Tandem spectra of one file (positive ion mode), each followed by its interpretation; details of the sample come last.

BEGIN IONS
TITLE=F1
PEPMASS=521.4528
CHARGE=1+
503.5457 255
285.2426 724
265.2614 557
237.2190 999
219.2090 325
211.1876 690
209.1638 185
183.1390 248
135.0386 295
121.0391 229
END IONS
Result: Ion formula C33H61O4+; adduct and structure open. This scan alone may not settle the call. Observed at 69.8 min.

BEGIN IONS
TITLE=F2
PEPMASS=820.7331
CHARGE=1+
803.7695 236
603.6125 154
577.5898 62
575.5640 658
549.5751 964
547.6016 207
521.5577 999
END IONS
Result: Ion formula C51H98NO6+; adduct and structure open. This scan alone may not settle the call. Observed at 69.7 min.

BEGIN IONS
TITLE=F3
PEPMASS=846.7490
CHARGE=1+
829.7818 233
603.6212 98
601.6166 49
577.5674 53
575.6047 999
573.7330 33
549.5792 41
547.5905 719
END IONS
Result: Ion formula C53H100NO6+; adduct and structure open. This scan alone may not settle the call. Observed at 69.7 min.

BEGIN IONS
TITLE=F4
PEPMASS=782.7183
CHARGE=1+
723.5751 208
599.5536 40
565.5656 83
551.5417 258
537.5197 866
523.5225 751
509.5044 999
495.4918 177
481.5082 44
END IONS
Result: Ion formula C48H96NO6+; adduct and structure open. This scan alone may not settle the call. Observed at 69.9 min.

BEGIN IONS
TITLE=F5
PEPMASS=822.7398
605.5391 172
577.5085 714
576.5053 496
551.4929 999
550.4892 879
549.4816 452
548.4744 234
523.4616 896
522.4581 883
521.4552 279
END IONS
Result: Ion formula probably C51H98NO6+. What was isolated is the M+2 isotope of that ion. Observed at 69.7 min.

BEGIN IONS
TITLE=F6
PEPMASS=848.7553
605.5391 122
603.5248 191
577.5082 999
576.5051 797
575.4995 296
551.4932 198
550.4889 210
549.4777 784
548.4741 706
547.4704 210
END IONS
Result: Ion formula probably C53H100NO6+. What was isolated is the M+2 isotope of that ion. Observed at 69.8 min.

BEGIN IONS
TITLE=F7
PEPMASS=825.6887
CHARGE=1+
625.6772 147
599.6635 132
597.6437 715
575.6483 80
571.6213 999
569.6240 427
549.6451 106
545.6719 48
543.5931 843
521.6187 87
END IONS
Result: Ion formula C51H94NaO6+; adduct and structure open. This scan alone may not settle the call. Observed at 69.8 min.

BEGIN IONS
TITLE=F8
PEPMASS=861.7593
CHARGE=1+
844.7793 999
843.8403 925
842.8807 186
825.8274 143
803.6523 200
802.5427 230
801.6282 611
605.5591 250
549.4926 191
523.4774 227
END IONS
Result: Ion formula probably C53H101N2O6+. Another ion of the same compound would help confirm this. Observed at 69.9 min.

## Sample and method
Organism or sample type: Homo sapiens
Instrument: LTQ Orbitrap Velos
Material: Calu-3 2B4 cells
Treatment: mock infection
Time: 24 hours
Method: lipidomics, positive mode
Project: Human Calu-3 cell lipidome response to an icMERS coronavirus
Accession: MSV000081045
